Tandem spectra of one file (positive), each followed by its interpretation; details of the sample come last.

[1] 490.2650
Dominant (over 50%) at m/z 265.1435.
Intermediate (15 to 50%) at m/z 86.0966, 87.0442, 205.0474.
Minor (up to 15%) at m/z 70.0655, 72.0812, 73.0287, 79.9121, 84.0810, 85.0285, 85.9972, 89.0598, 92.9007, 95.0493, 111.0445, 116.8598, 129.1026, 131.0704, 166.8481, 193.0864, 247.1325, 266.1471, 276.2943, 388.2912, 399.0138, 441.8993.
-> Best ion formula, uncertain: C23H40NO10+. Confidence 0.81. Elutes at 2.5 min.
Peak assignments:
- 73.0287 = C3H5O2+
- 85.0285 = C4H5O2+
- 87.0442 = C4H7O2+
- 89.0598 = C4H9O2+
- 95.0493 = C6H7O+
- 111.0445 = C6H7O2+
- 131.0704 = C6H11O3+
- 193.0864 = C11H13O3+
- 247.1325 = C15H19O3+
- 265.1435 = C15H21O4+

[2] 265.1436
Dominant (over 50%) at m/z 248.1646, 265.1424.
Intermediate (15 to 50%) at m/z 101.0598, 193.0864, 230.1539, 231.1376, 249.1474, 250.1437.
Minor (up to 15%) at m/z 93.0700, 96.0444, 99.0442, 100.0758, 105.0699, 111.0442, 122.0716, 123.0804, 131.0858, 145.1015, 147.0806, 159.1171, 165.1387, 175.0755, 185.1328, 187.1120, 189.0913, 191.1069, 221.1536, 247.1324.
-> Composition C15H21O4+; not identified further. Elutes at 2.5 min.

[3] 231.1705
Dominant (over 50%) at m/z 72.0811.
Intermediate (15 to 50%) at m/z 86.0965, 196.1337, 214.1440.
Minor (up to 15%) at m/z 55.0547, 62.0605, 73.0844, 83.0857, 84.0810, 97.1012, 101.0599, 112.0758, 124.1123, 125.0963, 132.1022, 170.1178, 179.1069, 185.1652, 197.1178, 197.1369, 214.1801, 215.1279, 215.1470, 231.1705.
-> C11H23N2O3+; most likely C11H22N2O3 as [M+H]+. No structure assigned. Likely class: Carboxylic acids and derivatives. Confidence 0.97. Elutes at 2.5 min.
Structure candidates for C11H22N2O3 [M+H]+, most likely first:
- Valylleucine, CC(C)CC(NC(=O)C(N)C(C)C)C(=O)O (0.17)
- ValylIsoleucine, CCC(C)C(NC(=O)C(N)C(C)C)C(=O)O (0.11)
- other (0.72)
Peak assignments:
- 55.0547 = C4H7+
- 62.0605 = C2H8NO+
- 72.0811 = C4H10N+
- 86.0965 = C5H12N+
- 112.0758 = C6H10NO+
- 132.1022 = C6H14NO2+ loss of C5H9NO
- 196.1337 = C11H18NO2+ loss of H2O + NH3
- 214.1440 = C11H20NO3+ loss of NH3
- 231.1705 = precursor

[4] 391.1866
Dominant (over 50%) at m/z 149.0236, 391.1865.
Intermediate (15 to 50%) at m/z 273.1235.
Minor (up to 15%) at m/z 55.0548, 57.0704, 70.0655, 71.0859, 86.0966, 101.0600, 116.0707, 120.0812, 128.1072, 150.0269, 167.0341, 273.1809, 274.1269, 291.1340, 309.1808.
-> Best ion formula, uncertain: C20H27N2O6+. This spectrum alone may not be enough to confirm it. Confidence 0.53. Elutes at 2.6 min.
Peak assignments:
- 57.0704 = C4H9+
- 71.0859 = C5H11+
- 86.0966 = C5H12N+
- 116.0707 = C5H10NO2+
- 128.1072 = C7H14NO+
- 149.0236 = C8H5O3+
- 167.0341 = C8H7O4+
- 273.1235 = C15H17N2O3+
- 291.1340 = C15H19N2O4+
- 391.1865 = precursor

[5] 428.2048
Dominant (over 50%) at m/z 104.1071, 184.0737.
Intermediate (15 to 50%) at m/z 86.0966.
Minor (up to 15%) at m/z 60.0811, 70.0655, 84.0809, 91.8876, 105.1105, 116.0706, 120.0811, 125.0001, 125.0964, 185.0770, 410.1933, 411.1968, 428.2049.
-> Likely the lipid LPC 9:1;O2 (C17H34NO9P, [M+H]+). Confidence 0.78. Elutes at 2.6 min.
Peak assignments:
- 60.0811 = C3H10N+
- 70.0655 = C4H8N+
- 86.0966 = C5H12N+
- 104.1071 = C5H14NO+
- 125.0001 = C2H6O4P+
- 184.0737 = C5H15NO4P+
- 410.1933 = C17H33NO8P+ loss of H2O
- 428.2049 = precursor

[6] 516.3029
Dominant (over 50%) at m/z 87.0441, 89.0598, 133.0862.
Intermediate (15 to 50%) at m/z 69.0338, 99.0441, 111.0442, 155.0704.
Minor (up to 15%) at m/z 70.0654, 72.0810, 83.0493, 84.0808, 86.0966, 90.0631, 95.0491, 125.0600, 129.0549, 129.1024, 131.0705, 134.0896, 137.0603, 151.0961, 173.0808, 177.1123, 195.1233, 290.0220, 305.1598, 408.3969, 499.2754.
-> Best ion formula, uncertain: C22H46NO12+. Confidence 0.69. Elutes at 2.6 min.
Structure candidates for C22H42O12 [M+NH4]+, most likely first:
- OCCOCCOCCOCCOC1COC2C(OCCOCCOCCOCCO)COC12 (0.28)
- O=C(CCCCC(=O)OCCOCCOCCOCCO)OCCOCCOCCOCCO (0.06)
- OCCOCCOCCOCCOCCOC1COC2C(OCCOCCOCCO)COC12 (in silico) (0.03)
- other (0.63)
Peak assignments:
- 69.0338 = C4H5O+
- 83.0493 = C5H7O+
- 87.0441 = C4H7O2+
- 89.0598 = C4H9O2+
- 95.0491 = C6H7O+
- 99.0441 = C5H7O2+
- 111.0442 = C6H7O2+
- 125.0600 = C7H9O2+
- 129.0549 = C6H9O3+
- 131.0705 = C6H11O3+
- 133.0862 = C6H13O3+
- 137.0603 = C8H9O2+
- 151.0961 = C6H15O4+
- 155.0704 = C8H11O3+
- 173.0808 = C8H13O4+
- 177.1123 = C8H17O4+
- 195.1233 = C8H19O5+
- 499.2754 = C22H43O12+ loss of NH3

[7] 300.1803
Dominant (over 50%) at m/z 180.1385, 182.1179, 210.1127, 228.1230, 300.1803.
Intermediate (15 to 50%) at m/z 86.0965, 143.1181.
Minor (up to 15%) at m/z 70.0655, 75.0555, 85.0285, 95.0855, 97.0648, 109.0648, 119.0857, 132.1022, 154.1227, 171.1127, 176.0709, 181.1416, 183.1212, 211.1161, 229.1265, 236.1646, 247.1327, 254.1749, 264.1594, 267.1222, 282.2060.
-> Best ion formula, uncertain: C15H26NO5+. Confidence 0.89. Elutes at 2.6 min.
Peak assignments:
- 86.0965 = C5H12N+
- 95.0855 = C7H11+
- 109.0648 = C7H9O+
- 132.1022 = C6H14NO2+
- 154.1227 = C9H16NO+
- 180.1385 = C11H18NO+
- 182.1179 = C10H16NO2+
- 210.1127 = C11H16NO3+ loss of C4H10O2
- 228.1230 = C11H18NO4+ loss of C4H8O
- 236.1646 = C14H22NO2+ loss of CH2O2 + H2O
- 254.1749 = C14H24NO3+ loss of CH2O2
- 300.1803 = precursor

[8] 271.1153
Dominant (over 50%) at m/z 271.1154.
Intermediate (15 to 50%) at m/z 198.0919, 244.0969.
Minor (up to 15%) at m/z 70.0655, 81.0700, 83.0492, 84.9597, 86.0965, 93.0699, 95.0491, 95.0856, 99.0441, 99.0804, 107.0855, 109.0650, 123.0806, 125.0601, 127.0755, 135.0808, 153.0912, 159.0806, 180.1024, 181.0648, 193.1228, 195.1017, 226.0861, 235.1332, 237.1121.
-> By mass alone: 135.0808 C9H11O+, 127.0755 C7H11O2+, 109.0650 C7H9O+, 107.0855 C8H11+, 99.0804 C6H11O+, 99.0441 C5H7O2+, 95.0856 C7H11+, 95.0491 C6H7O+, 93.0699 C7H9+, 86.0965 C5H12N+, 83.0492 C5H7O+, 81.0700 C6H9+, 70.0655 C4H8N+. No confident formula. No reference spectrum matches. Elutes at 2.6 min.

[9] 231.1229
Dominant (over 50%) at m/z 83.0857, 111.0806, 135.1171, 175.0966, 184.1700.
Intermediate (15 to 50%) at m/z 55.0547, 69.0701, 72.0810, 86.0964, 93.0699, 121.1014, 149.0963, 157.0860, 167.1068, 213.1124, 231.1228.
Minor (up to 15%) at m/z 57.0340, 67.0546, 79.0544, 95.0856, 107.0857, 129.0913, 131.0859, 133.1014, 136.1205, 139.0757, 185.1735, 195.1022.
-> Precursor loses H2O to 213.1124, CH2O2 + H2O to 167.1068, C6H10O5 to 69.0701. By mass alone: 157.0860 C8H13O3+, 139.0757 C8H11O2+, 129.0913 C7H13O2+, 121.1014 C9H13+, 111.0806 C7H11O+, 107.0857 C8H11+, 95.0856 C7H11+, 93.0699 C7H9+, 86.0964 C5H12N+, 83.0857 C6H11+, 79.0544 C6H7+, 72.0810 C4H10N+, 69.0701 C5H9+, 67.0546 C5H7+, 57.0340 C3H5O+, 55.0547 C4H7+. No confident formula. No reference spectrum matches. Elutes at 2.6 min.

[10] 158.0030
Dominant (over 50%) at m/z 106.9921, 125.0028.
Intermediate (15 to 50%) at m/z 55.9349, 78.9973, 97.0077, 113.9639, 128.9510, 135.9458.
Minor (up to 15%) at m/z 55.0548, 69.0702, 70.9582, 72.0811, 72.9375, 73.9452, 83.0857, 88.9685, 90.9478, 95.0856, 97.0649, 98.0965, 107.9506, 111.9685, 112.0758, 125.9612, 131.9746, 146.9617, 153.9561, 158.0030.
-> Reads as iron adduct ion (FeC5H10O2+). This scan alone may not settle the call. Confidence 0.95. Elutes at 2.6 min.

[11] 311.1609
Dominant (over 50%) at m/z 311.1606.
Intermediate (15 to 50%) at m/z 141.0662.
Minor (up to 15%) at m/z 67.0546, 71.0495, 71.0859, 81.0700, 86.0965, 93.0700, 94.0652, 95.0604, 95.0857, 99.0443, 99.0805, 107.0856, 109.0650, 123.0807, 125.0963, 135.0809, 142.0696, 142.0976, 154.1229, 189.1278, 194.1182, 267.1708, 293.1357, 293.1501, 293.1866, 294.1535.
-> C15H23N2O5+; most likely C15H22N2O5 as [M+H]+. No structure assigned. This scan alone may not settle the call. Confidence 0.70. Elutes at 2.6 min.
Peak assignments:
- 71.0495 = C4H7O+
- 71.0859 = C5H11+
- 81.0700 = C6H9+
- 94.0652 = C6H8N+
- 99.0443 = C5H7O2+
- 99.0805 = C6H11O+
- 107.0856 = C8H11+
- 109.0650 = C7H9O+
- 123.0807 = C8H11O+
- 125.0963 = C8H13O+
- 141.0662 = C6H9N2O2+
- 154.1229 = C9H16NO+
- 189.1278 = C13H17O+
- 194.1182 = C11H16NO2+
- 267.1708 = C14H23N2O3+ loss of CO2
- 293.1501 = C15H21N2O4+ loss of H2O
- 311.1606 = precursor

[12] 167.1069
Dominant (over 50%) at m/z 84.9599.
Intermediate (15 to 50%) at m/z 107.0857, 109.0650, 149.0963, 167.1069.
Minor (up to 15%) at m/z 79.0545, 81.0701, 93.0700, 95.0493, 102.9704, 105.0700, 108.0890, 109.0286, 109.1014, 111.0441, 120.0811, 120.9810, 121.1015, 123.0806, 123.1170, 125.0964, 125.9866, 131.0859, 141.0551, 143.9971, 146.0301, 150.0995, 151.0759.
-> C10H15O2+; most likely C10H14O2 as [M+H]+. No structure assigned. Elutes at 2.6 min.

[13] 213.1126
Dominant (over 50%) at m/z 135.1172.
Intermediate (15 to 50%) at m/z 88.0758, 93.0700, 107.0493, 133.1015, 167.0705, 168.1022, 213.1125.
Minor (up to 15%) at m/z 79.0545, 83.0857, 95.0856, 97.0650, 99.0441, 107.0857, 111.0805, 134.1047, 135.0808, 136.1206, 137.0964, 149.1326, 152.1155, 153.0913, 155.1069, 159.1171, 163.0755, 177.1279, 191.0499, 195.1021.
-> C11H17O4+; most likely C11H16O4 as [M+H]+. No structure assigned. Confidence 0.88. Elutes at 2.6 min.
Structure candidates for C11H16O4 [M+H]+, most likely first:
- 4-(3-hydroxypropyl)-2,6-dimethoxyphenol, COc1cc(CCCO)cc(OC)c1O (0.15)
- other (0.85)
Peak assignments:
- 79.0545 = C6H7+
- 83.0857 = C6H11+
- 93.0700 = C7H9+
- 95.0856 = C7H11+
- 97.0650 = C6H9O+
- 99.0441 = C5H7O2+
- 107.0493 = C7H7O+
- 107.0857 = C8H11+
- 111.0805 = C7H11O+
- 133.1015 = C10H13+ loss of CH4O4
- 135.0808 = C9H11O+ loss of C2H6O3
- 135.1172 = C10H15+ loss of CH2O4
- 137.0964 = C9H13O+ loss of C2H4O3
- 153.0913 = C9H13O2+ loss of C2H4O2
- 155.1069 = C9H15O2+ loss of C2H2O2
- 163.0755 = C10H11O2+ loss of CH6O2
- 167.0705 = C9H11O3+ loss of C2H6O
- 195.1021 = C11H15O3+ loss of H2O
- 213.1125 = precursor

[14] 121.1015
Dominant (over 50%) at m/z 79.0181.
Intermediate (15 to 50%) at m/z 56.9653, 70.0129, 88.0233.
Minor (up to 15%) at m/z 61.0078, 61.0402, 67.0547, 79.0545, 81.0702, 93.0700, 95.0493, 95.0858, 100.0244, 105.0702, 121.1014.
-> Composition C9H13+; not identified further. This scan alone may not settle the call. Some main peaks are unassigned, so the spectrum may be mixed. Elutes at 2.6 min.

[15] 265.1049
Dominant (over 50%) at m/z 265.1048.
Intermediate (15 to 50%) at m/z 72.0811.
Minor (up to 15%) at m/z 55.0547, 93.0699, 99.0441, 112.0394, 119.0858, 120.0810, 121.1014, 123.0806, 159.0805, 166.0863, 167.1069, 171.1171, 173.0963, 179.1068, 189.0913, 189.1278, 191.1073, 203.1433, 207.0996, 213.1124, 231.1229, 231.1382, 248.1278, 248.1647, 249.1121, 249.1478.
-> Best ion formula, uncertain: C12H18NaO5+. This scan alone may not settle the call. Elutes at 2.6 min.

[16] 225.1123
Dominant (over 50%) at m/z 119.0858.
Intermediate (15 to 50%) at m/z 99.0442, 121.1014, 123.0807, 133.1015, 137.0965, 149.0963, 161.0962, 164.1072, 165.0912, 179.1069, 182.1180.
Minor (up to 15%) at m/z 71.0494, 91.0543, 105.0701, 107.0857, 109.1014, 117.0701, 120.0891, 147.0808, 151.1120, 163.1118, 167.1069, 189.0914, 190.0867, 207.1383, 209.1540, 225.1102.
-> C12H17O4+; most likely C12H16O4 as [M+H]+. No structure assigned. Confidence 0.88. Elutes at 2.7 min.
Peak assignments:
- 71.0494 = C4H7O+
- 91.0543 = C7H7+
- 99.0442 = C5H7O2+
- 105.0701 = C8H9+
- 107.0857 = C8H11+
- 109.1014 = C8H13+
- 117.0701 = C9H9+
- 119.0858 = C9H11+
- 121.1014 = C9H13+
- 123.0807 = C8H11O+
- 133.1015 = C10H13+ loss of C2H4O4
- 137.0965 = C9H13O+ loss of C3H4O3
- 147.0808 = C10H11O+ loss of C2H6O3
- 149.0963 = C10H13O+ loss of C2H4O3
- 151.1120 = C10H15O+ loss of C2H2O3
- 161.0962 = C11H13O+ loss of CH2O2 + H2O
- 163.1118 = C11H15O+ loss of CH2O3
- 165.0912 = C10H13O2+ loss of C2H4O2
- 167.1069 = C10H15O2+ loss of C2H2O2
- 179.1069 = C11H15O2+ loss of CH2O2
- 189.0914 = C12H13O2+ loss of 2 H2O
- 225.1102 = precursor

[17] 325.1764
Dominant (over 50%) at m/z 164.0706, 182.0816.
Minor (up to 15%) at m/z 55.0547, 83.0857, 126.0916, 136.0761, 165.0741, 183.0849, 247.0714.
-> C16H25N2O5+; most likely C16H24N2O5 as [M+H]+. No structure assigned. This scan alone may not settle the call. Confidence 0.70. Elutes at 2.7 min.
Peak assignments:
- 83.0857 = C6H11+
- 126.0916 = C7H12NO+
- 136.0761 = C8H10NO+
- 164.0706 = C9H10NO2+
- 182.0816 = C9H12NO3+

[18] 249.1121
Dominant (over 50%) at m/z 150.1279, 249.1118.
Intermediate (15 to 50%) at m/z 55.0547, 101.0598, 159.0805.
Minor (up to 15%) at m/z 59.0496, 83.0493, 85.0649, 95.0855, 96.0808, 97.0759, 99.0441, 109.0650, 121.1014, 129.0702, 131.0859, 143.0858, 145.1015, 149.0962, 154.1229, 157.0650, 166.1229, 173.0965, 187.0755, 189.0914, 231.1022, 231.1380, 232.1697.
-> Composition C14H17O4+; not identified further. This scan alone may not settle the call. Elutes at 2.7 min.

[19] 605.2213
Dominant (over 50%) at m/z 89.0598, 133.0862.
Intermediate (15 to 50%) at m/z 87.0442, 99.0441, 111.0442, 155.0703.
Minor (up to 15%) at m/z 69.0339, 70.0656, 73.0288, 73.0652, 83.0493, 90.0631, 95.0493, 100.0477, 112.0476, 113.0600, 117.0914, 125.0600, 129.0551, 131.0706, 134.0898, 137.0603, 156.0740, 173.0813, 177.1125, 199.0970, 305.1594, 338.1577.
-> [M+Na]+ of C28H38O13; a weak lead is Lyoniresinol 9'-glucoside, COc1cc(C2c3c(cc(OC)c(O)c3OC)CC(CO)C2COC2OC(CO)C(O)C(O)C2O)cc(OC)c1O or something close to it. Another ion of the same compound would help confirm this. Confidence 0.52. Elutes at 2.7 min.
Peak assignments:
- 69.0339 = C4H5O+
- 73.0288 = C3H5O2+
- 73.0652 = C4H9O+
- 83.0493 = C5H7O+
- 87.0442 = C4H7O2+
- 89.0598 = C4H9O2+
- 99.0441 = C5H7O2+
- 111.0442 = C6H7O2+
- 125.0600 = C7H9O2+
- 129.0551 = C6H9O3+
- 131.0706 = C6H11O3+
- 133.0862 = C6H13O3+
- 155.0703 = C8H11O3+
- 177.1125 = C8H17O4+

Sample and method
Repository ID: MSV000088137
